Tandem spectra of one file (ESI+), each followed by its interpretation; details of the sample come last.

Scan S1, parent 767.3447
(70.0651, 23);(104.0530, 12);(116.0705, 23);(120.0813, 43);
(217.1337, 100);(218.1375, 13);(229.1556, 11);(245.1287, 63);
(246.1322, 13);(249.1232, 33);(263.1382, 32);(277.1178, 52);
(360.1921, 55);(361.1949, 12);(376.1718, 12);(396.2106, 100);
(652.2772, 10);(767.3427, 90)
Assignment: Small ions: 120.0813 C8H10N+, 116.0705 C5H10NO2+, 70.0651 C4H8N+. Possible markers: 120.0813 (phenylalanine immonium), 70.0651 (proline immonium). No confident formula. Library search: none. Eluted at 6.8 min.

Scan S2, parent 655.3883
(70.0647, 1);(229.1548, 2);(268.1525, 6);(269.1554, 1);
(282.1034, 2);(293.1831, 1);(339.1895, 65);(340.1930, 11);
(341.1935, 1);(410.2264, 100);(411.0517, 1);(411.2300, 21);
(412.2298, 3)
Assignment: Ion formula probably C30H56N4NaO10+. This scan alone may not settle the call. Eluted at 7.2 min.

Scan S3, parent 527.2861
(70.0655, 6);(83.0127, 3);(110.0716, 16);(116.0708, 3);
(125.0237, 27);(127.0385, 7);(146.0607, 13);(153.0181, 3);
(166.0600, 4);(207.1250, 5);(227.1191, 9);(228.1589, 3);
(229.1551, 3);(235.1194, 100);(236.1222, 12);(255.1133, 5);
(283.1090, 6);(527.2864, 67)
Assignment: Small ions: 127.0385 C6H7O3+, 125.0237 C6H5O3+, 110.0716 C5H8N3+, 70.0655 C4H8N+. Possible markers: 110.0716 (histidine immonium). No confident formula. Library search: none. Eluted at 7.1 min.

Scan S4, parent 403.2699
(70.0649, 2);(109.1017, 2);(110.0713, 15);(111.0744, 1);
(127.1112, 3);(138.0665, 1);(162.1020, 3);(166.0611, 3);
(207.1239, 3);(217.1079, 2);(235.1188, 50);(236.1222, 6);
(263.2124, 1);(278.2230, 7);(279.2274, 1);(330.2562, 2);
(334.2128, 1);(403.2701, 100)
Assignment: Formula candidates: C22H35N4O3+, score 0.64. The first would be C22H34N4O3 as [M+H]+. Under C22H35N4O3+: peaks explained: 278.2230 C16H28N3O+, 235.1188 C11H15N4O2+, 110.0713 C5H8N3+. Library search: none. Eluted at 7.1 min.

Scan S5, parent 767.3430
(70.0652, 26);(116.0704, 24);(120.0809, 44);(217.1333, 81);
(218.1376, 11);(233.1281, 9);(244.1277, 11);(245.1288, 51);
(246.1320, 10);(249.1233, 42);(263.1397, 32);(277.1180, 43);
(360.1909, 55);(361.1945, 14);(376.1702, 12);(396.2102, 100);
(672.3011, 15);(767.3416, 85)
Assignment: Small ions: 120.0809 C8H10N+, 116.0704 C5H10NO2+, 70.0652 C4H8N+. Possible markers: 120.0809 (phenylalanine immonium), 70.0652 (proline immonium). No confident formula. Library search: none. Eluted at 6.8 min.

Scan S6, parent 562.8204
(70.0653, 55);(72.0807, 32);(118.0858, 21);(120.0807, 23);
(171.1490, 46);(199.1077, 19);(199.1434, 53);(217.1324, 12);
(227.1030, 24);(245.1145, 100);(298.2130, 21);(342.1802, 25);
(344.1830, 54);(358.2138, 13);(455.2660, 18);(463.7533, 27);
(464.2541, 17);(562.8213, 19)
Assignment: Small ions: 171.1490 C9H19N2O+, 120.0807 C8H10N+, 118.0858 C5H12NO2+, 72.0807 C4H10N+, 70.0653 C4H8N+. Possible markers: 120.0807 (phenylalanine immonium), 70.0653 (proline immonium). No confident formula. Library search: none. Eluted at 6.7 min.

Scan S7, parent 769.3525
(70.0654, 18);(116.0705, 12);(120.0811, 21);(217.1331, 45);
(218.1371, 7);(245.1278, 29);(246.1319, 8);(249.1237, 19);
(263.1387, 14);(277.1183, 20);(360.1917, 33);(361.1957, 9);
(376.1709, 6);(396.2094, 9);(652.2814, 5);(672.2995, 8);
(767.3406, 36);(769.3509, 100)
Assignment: Likely formula C39H50N6O9 ([M+Na]+, ion C39H50N6NaO9+). This ion alone may not settle the call. Eluted at 6.7 min.

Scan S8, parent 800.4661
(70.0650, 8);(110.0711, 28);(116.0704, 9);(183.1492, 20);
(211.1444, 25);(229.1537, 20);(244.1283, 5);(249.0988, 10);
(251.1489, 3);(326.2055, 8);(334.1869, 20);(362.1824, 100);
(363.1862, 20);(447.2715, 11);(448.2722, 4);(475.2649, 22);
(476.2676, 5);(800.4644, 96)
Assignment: Small ions: 116.0704 C5H10NO2+, 110.0711 C5H8N3+, 70.0650 C4H8N+. Possible markers: 110.0711 (histidine immonium). No confident formula. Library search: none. Eluted at 6.7 min.

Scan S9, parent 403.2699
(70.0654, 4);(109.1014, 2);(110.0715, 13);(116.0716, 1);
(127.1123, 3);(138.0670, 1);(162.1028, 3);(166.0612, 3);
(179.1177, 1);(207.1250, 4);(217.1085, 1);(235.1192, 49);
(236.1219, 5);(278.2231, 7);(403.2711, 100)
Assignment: Small ions: 162.1028 C9H12N3+, 110.0715 C5H8N3+, 70.0654 C4H8N+. Possible markers: 110.0715 (histidine immonium). Formula candidates: C22H35N4O3+, score 0.62. The first would be C22H34N4O3 as [M+H]+. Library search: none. Eluted at 7.1 min.

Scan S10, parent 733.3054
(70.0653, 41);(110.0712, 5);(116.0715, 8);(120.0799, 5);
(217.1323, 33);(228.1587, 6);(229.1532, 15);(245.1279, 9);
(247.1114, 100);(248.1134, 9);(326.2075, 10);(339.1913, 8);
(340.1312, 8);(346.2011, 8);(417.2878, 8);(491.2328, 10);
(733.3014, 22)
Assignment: Small ions: 110.0712 C5H8N3+, 70.0653 C4H8N+. Possible markers: 70.0653 (proline immonium). No confident formula. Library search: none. Eluted at 7.1 min.

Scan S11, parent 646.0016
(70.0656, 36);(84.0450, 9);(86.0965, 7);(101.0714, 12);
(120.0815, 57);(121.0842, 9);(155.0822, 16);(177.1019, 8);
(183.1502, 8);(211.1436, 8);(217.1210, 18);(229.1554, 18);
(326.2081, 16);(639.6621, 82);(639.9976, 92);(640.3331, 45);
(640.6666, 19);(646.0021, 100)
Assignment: Small ions: 101.0714 C4H9N2O+, 86.0965 C5H12N+, 70.0656 C4H8N+. Possible markers: 70.0656 (proline immonium). No confident formula. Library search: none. Eluted at 6.6 min.

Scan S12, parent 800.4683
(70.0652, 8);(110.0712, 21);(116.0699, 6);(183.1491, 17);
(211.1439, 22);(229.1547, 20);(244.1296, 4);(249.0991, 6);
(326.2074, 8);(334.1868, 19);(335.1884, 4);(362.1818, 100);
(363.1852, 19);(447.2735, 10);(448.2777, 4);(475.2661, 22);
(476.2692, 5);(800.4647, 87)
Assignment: Small ions: 110.0712 C5H8N3+, 70.0652 C4H8N+. Possible markers: 110.0712 (histidine immonium). No confident formula. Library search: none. Eluted at 6.7 min.

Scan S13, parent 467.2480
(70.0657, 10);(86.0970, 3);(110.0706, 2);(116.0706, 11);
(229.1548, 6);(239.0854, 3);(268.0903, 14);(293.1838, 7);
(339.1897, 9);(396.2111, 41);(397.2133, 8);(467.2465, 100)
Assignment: Likely formula C20H36N4O7 ([M+Na]+, ion C20H36N4NaO7+). Eluted at 6.8 min.

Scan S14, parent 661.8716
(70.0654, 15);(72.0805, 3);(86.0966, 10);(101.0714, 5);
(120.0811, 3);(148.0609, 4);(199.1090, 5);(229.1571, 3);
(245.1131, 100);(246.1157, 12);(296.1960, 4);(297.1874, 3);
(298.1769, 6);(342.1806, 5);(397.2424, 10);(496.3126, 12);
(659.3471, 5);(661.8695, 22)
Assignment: Small ions: 101.0714 C4H9N2O+, 86.0966 C5H12N+, 70.0654 C4H8N+. No confident formula. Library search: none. Eluted at 6.9 min.

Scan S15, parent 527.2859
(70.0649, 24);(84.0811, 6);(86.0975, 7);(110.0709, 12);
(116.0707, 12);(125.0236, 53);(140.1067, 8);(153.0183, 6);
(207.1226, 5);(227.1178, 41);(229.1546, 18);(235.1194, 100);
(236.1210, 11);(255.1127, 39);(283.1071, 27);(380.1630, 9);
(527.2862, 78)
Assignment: Small ions: 140.1067 C8H14NO+, 125.0236 C6H5O3+, 116.0707 C5H10NO2+, 110.0709 C5H8N3+, 70.0649 C4H8N+. Possible markers: 70.0649 (proline immonium). Formula candidates: C28H39N4O6+, score 0.26. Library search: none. Eluted at 6.9 min.

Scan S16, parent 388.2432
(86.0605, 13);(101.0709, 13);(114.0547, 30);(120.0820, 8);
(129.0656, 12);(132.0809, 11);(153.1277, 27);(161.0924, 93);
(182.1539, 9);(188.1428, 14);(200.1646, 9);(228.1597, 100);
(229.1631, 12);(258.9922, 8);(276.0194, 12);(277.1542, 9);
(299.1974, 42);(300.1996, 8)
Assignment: Fragments: 299.1974 C15H27N2O4+, 228.1597 C12H22NO3+, 188.1428 C13H18N+, 161.0924 C6H13N2O3+, 153.1277 C10H17O+, 114.0547 C5H8NO2+. Likely formula C18H33N3O6 ([M+H]+, ion C18H34N3O6+). Eluted at 7.0 min.
Structure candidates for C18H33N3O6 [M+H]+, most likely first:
CCCCCCCC(O)CC(=O)NCC(=O)NC(C)C(=O)NC(C)C(=O)O (in silico) (0.19)
other (0.81)

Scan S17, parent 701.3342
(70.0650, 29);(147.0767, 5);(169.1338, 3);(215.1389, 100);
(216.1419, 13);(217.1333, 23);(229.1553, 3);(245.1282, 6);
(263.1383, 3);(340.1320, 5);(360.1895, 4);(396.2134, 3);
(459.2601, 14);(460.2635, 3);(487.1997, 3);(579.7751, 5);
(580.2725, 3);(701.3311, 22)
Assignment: Small ions: 147.0767 C5H11N2O3+, 70.0650 C4H8N+. Possible markers: 70.0650 (proline immonium). Formula candidates: C40H47F2N4O3S+, score 0.41; C37H48F3N4O4S+, score 0.32. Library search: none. Eluted at 6.9 min.

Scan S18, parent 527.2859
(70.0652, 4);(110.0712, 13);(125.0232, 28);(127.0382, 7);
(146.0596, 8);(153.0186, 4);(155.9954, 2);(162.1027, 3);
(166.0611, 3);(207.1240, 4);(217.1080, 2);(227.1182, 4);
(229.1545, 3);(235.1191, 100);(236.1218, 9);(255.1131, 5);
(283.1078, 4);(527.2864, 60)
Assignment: Small ions: 125.0232 C6H5O3+, 110.0712 C5H8N3+. No confident formula. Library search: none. Eluted at 7.1 min.

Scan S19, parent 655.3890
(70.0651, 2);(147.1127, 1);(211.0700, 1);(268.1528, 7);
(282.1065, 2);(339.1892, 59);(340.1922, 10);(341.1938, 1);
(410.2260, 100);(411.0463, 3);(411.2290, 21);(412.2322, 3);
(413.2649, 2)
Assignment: Composition C30H56N4NaO10+; not identified further. This scan alone may not settle the call. Eluted at 7.2 min.

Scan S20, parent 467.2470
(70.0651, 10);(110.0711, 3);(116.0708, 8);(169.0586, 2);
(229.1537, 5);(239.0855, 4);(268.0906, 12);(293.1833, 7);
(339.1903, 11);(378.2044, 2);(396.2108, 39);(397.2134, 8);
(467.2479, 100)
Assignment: Likely formula C20H36N4O7 ([M+Na]+, ion C20H36N4NaO7+). Eluted at 6.9 min.

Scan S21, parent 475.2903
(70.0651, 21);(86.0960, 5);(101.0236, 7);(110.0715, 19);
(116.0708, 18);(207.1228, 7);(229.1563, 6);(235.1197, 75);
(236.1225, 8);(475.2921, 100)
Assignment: Small ions: 116.0708 C5H10NO2+, 110.0715 C5H8N3+, 101.0236 C4H5O3+, 86.0960 C5H12N+, 70.0651 C4H8N+. Possible markers: 110.0715 (histidine immonium), 70.0651 (proline immonium). No confident formula. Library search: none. Eluted at 6.6 min.

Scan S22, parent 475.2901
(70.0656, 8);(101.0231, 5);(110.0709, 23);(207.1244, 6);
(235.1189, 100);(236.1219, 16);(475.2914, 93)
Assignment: Small ions: 110.0709 C5H8N3+, 70.0656 C4H8N+. Possible markers: 110.0709 (histidine immonium). No confident formula. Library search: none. Eluted at 7.1 min.

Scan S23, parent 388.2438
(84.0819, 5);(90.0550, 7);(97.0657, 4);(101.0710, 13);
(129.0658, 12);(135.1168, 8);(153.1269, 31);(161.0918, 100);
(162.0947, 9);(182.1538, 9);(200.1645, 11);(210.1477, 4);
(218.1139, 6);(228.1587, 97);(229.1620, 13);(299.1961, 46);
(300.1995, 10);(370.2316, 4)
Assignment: Assigned ions: 299.1961 C15H27N2O4+, 228.1587 C12H22NO3+, 161.0918 C6H13N2O3+. Likely formula C18H33N3O6 ([M+H]+, ion C18H34N3O6+). Eluted at 7.2 min.
Structure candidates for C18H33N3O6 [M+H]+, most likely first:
CCCCCCCC(O)CC(=O)NCC(=O)NC(C)C(=O)NC(C)C(=O)O (in silico) (0.19)
other (0.81)

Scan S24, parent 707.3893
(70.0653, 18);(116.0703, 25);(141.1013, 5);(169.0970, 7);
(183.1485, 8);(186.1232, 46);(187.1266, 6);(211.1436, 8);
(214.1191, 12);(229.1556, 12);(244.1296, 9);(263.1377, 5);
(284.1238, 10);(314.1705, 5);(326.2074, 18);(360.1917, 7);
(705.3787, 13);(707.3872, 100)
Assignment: Small ions: 169.0970 C8H13N2O2+, 116.0703 C5H10NO2+, 70.0653 C4H8N+. Possible markers: 70.0653 (proline immonium). No confident formula. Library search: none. Eluted at 6.7 min.

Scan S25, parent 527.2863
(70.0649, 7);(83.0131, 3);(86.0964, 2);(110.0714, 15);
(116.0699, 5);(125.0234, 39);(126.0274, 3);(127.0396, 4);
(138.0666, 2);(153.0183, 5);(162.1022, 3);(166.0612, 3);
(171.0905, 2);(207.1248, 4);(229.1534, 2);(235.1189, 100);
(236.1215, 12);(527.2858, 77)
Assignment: Small ions: 125.0234 C6H5O3+, 110.0714 C5H8N3+, 70.0649 C4H8N+. Possible markers: 110.0714 (histidine immonium). No confident formula. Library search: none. Eluted at 6.6 min.

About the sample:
Organism: Burkholderia
Instrument: impact
Preparation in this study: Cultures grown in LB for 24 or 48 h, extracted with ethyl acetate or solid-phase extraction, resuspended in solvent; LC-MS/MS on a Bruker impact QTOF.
Extract: solid-phase extraction
Time: 24 h
Strain: Burkholderia multivorans CF-1
Medium: LB
Study: Burkholderia trimethoprim LB
